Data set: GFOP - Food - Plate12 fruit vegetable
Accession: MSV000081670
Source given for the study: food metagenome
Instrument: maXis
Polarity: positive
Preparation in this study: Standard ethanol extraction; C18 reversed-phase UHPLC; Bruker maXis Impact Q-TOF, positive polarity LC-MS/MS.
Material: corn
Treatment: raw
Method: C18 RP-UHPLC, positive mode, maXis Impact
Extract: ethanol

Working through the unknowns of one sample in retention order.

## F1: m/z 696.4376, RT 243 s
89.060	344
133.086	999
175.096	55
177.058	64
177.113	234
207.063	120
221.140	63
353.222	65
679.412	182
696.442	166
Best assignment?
Likely HO-PEG15-OH, OCCOCCOCCOCCOCCOCCOCCOCCOCCOCCOCCOCCOCCOCCOCCO (C30H62O16, [M+NH4]+). Class: Organooxygen compounds. Confidence 0.73.
Possible structures for C30H62O16 [M+NH4]+ (probability): HO-PEG15-OH, OCCOCCOCCOCCOCCOCCOCCOCCOCCOCCOCCOCCOCCOCCOCCO, p=73% | not listed, p=27%
Fragment ions: 89.060 C4H9O2+ | 133.086 C6H13O3+ | 175.096 C8H15O4+ | 177.113 C8H17O4+ | 221.140 C10H21O5+ | 679.412 C30H63O16+ loss of NH3 | 696.442 C30H66NO16+ (precursor)

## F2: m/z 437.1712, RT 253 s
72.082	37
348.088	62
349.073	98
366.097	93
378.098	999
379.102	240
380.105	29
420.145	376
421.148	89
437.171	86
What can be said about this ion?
Mass differences fit NH3 to 420.145, C3H9N to 378.098. Formula candidates: C22H26N2NaO6+ (79% of fragment height).

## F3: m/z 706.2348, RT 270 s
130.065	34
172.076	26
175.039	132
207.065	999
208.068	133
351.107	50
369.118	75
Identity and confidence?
Best ion formula, uncertain: C33H40NO16+. Confidence 0.70.
Fragment ions: 175.039 C10H7O3+ | 207.065 C11H11O4+ | 351.107 C17H19O8+ | 369.118 C17H21O9+

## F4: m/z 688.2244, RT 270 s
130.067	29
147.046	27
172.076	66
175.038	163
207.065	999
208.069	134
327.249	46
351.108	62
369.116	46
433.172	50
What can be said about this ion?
Best ion formula, uncertain: C33H38NO15+. Another ion of the same compound would help confirm this. Confidence 0.67.
Fragment ions: 172.076 C11H10NO+ | 175.038 C10H7O3+ | 207.065 C11H11O4+ | 351.108 C17H19O8+ | 369.116 C17H21O9+ | 433.172 C19H29O11+

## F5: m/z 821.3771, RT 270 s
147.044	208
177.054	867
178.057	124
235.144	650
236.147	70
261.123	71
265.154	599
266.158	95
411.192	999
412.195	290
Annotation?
Best ion formula, uncertain: C46H53N4O10+. Confidence 0.90.
Fragment ions: 147.044 C9H7O2+ | 177.054 C10H9O3+ | 235.144 C13H19N2O2+ | 261.123 C14H17N2O3+ | 265.154 C14H21N2O3+ | 411.192 C23H27N2O5+

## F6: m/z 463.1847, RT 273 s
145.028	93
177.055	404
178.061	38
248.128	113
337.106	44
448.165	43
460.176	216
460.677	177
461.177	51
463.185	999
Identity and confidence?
Likely Diferuloyl putrescine, COc1cc(C=CC(=O)NCCCCNC(=O)C=Cc2ccc(O)c(OC)c2)ccc1O (C24H28N2O6, [M+Na]+). Class: Cinnamic acids and derivatives. Confidence 0.70.
Possible structures for C24H28N2O6 [M+Na]+ (probability): Diferuloyl putrescine, COc1cc(C=CC(=O)NCCCCNC(=O)C=Cc2ccc(O)c(OC)c2)ccc1O, p=70% | COc1ccc(C=CC(=O)NCCCCNC(=O)C=Cc2ccc(OC)c(O)c2)cc1O, p=7% | not listed, p=23%
Fragment ions: 145.028 C9H5O2+ | 177.055 C10H9O3+ feruloyl acylium | 463.185 C24H28N2NaO6+ (precursor)

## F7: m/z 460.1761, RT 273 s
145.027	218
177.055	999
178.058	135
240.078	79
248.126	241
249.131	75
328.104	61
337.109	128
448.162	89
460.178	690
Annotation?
Formula candidates: C19H30N3O8S+ (89% of fragment height).

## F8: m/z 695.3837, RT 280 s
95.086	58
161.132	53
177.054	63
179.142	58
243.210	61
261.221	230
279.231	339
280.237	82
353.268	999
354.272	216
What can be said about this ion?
Best ion formula, uncertain: C33H59O15+. Confidence 0.55.
Fragment ions: 95.086 C7H11+ | 161.132 C12H17+ | 177.054 C10H9O3+ | 179.142 C12H19O+ | 243.210 C18H27+ | 261.221 C18H29O+ | 279.231 C18H31O2+ | 353.268 C21H37O4+

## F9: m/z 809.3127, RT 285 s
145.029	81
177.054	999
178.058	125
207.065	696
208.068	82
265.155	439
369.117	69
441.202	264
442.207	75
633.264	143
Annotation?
Best ion formula, uncertain: C41H49N2O15+. Confidence 0.85.
Fragment ions: 145.029 C9H5O2+ | 177.054 C10H9O3+ | 207.065 C11H11O4+ | 265.155 C14H21N2O3+ | 441.202 C24H29N2O6+

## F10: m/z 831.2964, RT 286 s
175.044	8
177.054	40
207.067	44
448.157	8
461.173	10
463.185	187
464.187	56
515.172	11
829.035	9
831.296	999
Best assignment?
Best ion formula, uncertain: C41H48N2NaO15+. Another ion of the same compound would help confirm this. Confidence 0.84.
Fragment ions: 177.054 C10H9O3+ | 207.067 C11H11O4+ | 831.296 C41H48N2NaO15+ (precursor)

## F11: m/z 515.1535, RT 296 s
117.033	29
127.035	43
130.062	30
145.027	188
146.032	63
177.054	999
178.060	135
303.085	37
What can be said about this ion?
C26H27O11+; most likely C26H26O11 as [M+H]+. No structure assigned. Class: Cinnamic acids and derivatives. Confidence 0.71.
Possible structures for C26H28O12 [M+H-H2O]+ (probability): COc1cc(C=CC(=O)OC2C(O)C(O)C(O)C(OC(=O)C=Cc3ccc(O)c(OC)c3)C2O)ccc1O, p=9% | COc1cc(C=CC(=O)OC2C(O)C(O)C(OC(=O)C=Cc3ccc(O)c(OC)c3)C(O)C2O)ccc1O, p=6% | not listed, p=85%
Fragment ions: 145.027 C9H5O2+ | 177.054 C10H9O3+

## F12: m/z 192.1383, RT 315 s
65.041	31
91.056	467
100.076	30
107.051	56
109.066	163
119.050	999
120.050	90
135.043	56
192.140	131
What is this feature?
Best ion formula, uncertain: C12H18NO+. The call may need more than this one scan. Confidence 0.58.
Fragment ions: 109.066 C7H9O+ loss of C5H9N | 119.050 C8H7O+ loss of C4H11N | 192.140 C12H18NO+ (precursor)

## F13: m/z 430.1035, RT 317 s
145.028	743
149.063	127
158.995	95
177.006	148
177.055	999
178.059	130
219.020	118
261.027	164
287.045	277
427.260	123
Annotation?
Unknown.

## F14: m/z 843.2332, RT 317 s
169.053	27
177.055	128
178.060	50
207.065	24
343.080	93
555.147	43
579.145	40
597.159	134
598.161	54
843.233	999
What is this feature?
[M+Na]+ of C38H44O20; a weak lead is COc1cc(C=CC(=O)OCC2OC(COC(C)=O)(OC3OC(COC(C)=O)C(O)C(O)C3OC(C)=O)C(OC(=O)C=Cc3ccc(O)c(OC)c3)C2O)ccc1O or something close to it. Class: Carboxylic acids and derivatives. Confidence 0.52.
Possible structures for C38H44O20 [M+Na]+ (probability): COc1cc(C=CC(=O)OCC2OC(COC(C)=O)(OC3OC(COC(C)=O)C(O)C(O)C3OC(C)=O)C(OC(=O)C=Cc3ccc(O)c(OC)c3)C2O)ccc1O, p=8% | COc1cc(C=CC(=O)OCC2OC(CO)(OC3OC(COC(C)=O)C(O)C(O)C3OC(C)=O)C(OC(=O)C=Cc3ccc(O)c(OC)c3)C2OC(C)=O)ccc1O (in silico), p=6% | COc1cc(C=CC(=O)OCC2OC(CO)(OC3OC(COC(C)=O)C(O)C(OC(C)=O)C3O)C(OC(=O)C=Cc3ccc(O)c(OC)c3)C2OC(C)=O)ccc1O (in silico), p=3% | not listed, p=83%
Fragment ions: 177.055 C10H9O3+ | 207.065 C11H11O4+ | 843.233 C38H44NaO20+ (precursor)

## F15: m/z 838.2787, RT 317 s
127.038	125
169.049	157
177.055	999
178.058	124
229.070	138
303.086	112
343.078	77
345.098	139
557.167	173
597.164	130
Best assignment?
C38H48NO20+; most likely C38H44O20 as [M+NH4]+. No structure assigned. Confidence 0.78.
Possible structures for C38H44O20 [M+NH4]+ (probability): COc1cc(C=CC(=O)OCC2OC(COC(C)=O)(OC3OC(COC(C)=O)C(O)C(O)C3O)C(OC(=O)C=Cc3ccc(O)c(OC)c3)C2OC(C)=O)ccc1O, p=5% | COc1cc(C=CC(=O)OCC2OC(COC(C)=O)(OC3OC(COC(C)=O)C(O)C(O)C3OC(C)=O)C(OC(=O)C=Cc3ccc(O)c(OC)c3)C2O)ccc1O, p=5% | not listed, p=90%
Fragment ions: 127.038 C6H7O3+ | 169.049 C8H9O4+ | 177.055 C10H9O3+ | 229.070 C10H13O6+ | 303.086 C16H15O6+ | 345.098 C18H17O7+ | 557.167 C28H29O12+
